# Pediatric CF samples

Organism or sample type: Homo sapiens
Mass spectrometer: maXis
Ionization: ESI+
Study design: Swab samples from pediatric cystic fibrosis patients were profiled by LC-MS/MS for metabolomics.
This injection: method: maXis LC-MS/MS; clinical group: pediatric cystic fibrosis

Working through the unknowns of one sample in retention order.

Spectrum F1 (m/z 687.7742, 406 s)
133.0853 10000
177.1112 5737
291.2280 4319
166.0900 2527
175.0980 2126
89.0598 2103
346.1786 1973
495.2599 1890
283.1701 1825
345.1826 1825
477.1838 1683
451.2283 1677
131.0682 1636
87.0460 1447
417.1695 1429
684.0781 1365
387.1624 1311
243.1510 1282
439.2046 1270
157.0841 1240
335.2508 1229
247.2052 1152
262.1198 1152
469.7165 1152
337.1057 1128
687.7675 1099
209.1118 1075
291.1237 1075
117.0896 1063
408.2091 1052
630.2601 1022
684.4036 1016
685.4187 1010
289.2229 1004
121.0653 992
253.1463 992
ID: Small ions: 121.0653 C8H9O+, 89.0598 C4H9O2+. Formula: undetermined. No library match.

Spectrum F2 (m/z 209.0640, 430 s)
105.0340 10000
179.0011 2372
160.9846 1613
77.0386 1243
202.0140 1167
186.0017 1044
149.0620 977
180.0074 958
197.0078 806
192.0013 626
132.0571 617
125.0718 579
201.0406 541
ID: Possibly a dimer of the ion at 105.0340. Small ions: 77.0386 C6H5+. Tentative formulas, best first: C7H13O7+ 0.08. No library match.

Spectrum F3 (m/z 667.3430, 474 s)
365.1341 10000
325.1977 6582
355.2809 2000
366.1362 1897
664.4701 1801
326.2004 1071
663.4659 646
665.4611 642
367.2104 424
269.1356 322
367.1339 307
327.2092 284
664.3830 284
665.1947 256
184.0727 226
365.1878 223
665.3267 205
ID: Tentative formulas, best first: C36H52NaO10+ 0.20. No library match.

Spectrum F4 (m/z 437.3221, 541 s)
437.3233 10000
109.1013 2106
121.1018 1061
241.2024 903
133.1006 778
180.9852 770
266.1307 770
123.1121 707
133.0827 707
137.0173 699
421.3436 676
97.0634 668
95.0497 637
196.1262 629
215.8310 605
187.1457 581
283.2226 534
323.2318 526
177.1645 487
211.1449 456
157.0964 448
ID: Small ions: 133.1006 C10H13+, 109.1013 C8H13+, 95.0497 C6H7O+. Formula: undetermined. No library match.

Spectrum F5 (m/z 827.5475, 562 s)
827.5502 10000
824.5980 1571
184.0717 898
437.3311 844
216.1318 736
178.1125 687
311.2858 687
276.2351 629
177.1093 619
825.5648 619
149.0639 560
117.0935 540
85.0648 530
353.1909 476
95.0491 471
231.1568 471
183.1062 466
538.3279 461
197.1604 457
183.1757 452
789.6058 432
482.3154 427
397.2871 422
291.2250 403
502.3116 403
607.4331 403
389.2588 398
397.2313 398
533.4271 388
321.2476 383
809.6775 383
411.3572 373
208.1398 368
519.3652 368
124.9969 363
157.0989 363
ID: Small ions: 95.0491 C6H7O+, 85.0648 C5H9O+. Formula: undetermined. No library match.

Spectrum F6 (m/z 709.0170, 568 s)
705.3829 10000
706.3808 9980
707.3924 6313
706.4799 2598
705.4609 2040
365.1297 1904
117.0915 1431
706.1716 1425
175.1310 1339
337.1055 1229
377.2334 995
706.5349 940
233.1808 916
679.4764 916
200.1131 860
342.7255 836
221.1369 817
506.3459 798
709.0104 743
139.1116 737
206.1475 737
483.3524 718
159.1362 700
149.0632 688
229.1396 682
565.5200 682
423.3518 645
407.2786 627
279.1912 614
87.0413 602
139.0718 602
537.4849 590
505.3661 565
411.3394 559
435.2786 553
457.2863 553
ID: Small ions: 139.1116 C9H15O+, 117.0915 C6H13O2+. Formula: undetermined. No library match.

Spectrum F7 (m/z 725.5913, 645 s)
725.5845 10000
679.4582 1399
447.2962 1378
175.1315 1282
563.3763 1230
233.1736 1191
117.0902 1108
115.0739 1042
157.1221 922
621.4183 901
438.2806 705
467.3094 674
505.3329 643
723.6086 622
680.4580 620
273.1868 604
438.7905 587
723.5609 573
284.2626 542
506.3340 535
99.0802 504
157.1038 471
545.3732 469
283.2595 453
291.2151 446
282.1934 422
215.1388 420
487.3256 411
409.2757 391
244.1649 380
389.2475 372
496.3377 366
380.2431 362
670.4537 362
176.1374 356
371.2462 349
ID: Best ion formula, uncertain: C41H82NaO8+. Another ion of the same compound would help confirm this.

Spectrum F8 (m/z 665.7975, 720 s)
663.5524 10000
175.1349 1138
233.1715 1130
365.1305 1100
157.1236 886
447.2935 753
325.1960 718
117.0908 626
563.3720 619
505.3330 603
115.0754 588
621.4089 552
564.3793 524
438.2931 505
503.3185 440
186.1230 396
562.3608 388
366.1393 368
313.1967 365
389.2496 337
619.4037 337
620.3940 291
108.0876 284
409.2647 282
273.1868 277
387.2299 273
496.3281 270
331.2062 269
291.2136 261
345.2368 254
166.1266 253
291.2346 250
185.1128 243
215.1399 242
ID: Small ions: 117.0908 C6H13O2+, 115.0754 C6H11O2+. Formula: undetermined. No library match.
